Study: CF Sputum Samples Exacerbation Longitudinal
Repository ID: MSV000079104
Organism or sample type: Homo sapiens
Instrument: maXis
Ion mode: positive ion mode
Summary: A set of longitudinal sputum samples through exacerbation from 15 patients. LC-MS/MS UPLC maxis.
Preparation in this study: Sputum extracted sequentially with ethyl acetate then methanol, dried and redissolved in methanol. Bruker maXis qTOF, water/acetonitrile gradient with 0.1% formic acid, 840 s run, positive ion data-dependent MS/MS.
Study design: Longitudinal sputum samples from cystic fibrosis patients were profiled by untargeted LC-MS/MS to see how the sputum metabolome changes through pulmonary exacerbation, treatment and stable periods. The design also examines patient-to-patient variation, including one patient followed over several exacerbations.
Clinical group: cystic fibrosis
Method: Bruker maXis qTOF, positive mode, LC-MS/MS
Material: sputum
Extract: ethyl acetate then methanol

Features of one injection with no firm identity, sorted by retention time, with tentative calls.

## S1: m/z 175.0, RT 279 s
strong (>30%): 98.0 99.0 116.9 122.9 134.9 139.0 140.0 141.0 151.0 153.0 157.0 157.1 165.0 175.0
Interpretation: Likely inorganic or metal-containing ion. Estimated probability 0.80.

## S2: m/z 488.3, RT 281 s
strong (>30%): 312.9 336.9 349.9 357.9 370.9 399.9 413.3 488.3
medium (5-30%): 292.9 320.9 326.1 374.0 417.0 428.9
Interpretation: Ion formula probably C26H43NNaO6+. Another ion of the same compound would help confirm this.

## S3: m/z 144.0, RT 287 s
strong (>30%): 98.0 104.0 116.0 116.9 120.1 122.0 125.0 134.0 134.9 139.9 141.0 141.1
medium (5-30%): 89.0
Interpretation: Likely inorganic or metal-containing ion. Estimated probability 0.65.

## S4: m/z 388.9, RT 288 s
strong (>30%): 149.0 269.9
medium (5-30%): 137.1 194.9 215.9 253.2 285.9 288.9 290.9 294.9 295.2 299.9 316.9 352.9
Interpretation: Likely inorganic or metal-containing ion. Estimated probability 0.65.

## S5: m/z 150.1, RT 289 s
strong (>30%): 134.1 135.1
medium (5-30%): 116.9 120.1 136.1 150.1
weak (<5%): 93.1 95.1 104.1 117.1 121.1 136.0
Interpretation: Ion formula probably C10H16N+. This scan alone may not settle the call. Estimated probability 0.82.

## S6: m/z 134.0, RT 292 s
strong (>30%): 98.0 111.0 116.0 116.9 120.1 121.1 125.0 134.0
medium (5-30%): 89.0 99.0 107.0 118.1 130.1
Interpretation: Likely inorganic or metal-containing ion. Estimated probability 0.80.

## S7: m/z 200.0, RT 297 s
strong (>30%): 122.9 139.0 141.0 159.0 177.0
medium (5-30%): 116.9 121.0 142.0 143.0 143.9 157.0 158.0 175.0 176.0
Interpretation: Likely inorganic or metal-containing ion. Estimated probability 0.65.

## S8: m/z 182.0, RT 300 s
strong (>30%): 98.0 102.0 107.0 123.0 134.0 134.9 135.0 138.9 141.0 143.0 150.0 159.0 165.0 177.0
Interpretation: Likely inorganic or metal-containing ion. Estimated probability 0.65.

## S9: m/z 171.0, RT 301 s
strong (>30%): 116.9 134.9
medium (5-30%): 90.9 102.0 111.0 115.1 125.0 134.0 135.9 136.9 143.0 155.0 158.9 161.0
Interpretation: Likely inorganic or metal-containing ion. Estimated probability 0.65.

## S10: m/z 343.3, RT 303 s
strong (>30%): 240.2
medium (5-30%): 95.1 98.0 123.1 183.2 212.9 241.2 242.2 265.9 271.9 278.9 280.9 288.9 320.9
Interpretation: The ion is C19H39N2O3+. Likely class: Carboxylic acids and derivatives. This scan alone may not settle the call. Estimated probability 0.95.

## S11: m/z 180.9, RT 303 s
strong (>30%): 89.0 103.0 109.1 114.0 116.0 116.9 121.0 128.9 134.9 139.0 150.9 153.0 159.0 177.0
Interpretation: Likely inorganic or metal-containing ion. Estimated probability 0.65.

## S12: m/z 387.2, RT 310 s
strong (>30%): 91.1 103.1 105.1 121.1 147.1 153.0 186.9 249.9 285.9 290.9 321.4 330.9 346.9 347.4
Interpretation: Ion formula probably C22H27O6+. This scan alone may not settle the call.

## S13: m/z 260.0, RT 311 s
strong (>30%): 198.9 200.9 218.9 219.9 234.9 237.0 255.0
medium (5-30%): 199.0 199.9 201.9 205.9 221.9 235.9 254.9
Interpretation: Likely inorganic or metal-containing ion. Estimated probability 0.65.

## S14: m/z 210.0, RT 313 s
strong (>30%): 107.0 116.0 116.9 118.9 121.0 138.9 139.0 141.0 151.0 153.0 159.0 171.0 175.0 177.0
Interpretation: Likely inorganic or metal-containing ion. Estimated probability 0.65.

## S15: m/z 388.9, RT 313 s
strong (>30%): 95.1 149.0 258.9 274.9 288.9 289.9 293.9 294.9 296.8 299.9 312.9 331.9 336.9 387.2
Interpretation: Likely inorganic or metal-containing ion. Estimated probability 0.65.

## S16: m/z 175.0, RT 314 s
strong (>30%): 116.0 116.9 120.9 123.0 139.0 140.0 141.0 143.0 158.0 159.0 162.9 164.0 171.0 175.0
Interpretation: Likely inorganic or metal-containing ion. Estimated probability 0.65.

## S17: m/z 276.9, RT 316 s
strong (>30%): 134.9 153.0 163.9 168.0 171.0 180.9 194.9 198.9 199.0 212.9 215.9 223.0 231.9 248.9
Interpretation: Likely inorganic or metal-containing ion. Estimated probability 0.65.

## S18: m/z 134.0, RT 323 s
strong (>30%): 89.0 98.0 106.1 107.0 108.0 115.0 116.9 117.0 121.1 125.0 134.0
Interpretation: Likely inorganic or metal-containing ion. Estimated probability 0.80.

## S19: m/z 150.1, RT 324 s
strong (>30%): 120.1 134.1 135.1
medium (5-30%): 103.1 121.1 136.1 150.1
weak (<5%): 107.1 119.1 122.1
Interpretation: The ion is C10H16N+. Likely class: Pyridines and derivatives. This scan alone may not settle the call. Estimated probability 0.98.

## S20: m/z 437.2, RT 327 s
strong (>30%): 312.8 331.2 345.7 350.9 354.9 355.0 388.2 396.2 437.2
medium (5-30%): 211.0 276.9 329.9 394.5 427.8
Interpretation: Ion formula probably C24H30NaO6+. Another ion of the same compound would help confirm this.

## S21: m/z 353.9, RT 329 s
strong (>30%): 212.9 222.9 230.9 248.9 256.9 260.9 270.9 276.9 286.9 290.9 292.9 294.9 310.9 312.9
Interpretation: Likely inorganic or metal-containing ion. Estimated probability 0.65.

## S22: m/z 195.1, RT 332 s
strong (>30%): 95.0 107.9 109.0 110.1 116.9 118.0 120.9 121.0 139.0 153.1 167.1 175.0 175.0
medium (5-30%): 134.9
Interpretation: Ion formula probably C11H15O3+. This scan alone may not settle the call.

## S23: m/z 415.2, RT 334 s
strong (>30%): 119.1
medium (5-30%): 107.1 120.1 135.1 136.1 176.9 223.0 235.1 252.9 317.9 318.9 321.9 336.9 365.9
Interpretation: Ion formula probably C24H31O6+. Estimated probability 0.78.

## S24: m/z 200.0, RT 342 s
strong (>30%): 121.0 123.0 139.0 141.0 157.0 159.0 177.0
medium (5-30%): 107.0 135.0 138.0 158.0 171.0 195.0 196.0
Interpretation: Likely inorganic or metal-containing ion. Estimated probability 0.65.

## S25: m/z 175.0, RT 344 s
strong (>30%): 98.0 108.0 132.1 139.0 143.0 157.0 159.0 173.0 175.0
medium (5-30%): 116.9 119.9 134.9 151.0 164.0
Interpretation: Likely inorganic or metal-containing ion. Estimated probability 0.65.

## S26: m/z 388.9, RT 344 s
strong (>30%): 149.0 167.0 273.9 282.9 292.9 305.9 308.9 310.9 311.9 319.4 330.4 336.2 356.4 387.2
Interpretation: Likely inorganic or metal-containing ion. Estimated probability 0.65.

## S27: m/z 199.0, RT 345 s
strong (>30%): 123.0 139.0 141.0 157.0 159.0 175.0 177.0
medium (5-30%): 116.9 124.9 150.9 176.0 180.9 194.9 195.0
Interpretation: Likely inorganic or metal-containing ion. Estimated probability 0.80.

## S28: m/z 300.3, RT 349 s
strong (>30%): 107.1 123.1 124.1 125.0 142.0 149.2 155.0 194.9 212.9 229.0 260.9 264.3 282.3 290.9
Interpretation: Ion formula probably C18H38NO2+. This scan alone may not settle the call.

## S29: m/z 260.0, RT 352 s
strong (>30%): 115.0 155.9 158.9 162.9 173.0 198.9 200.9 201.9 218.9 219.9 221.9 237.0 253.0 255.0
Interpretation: Likely inorganic or metal-containing ion. Estimated probability 0.65.
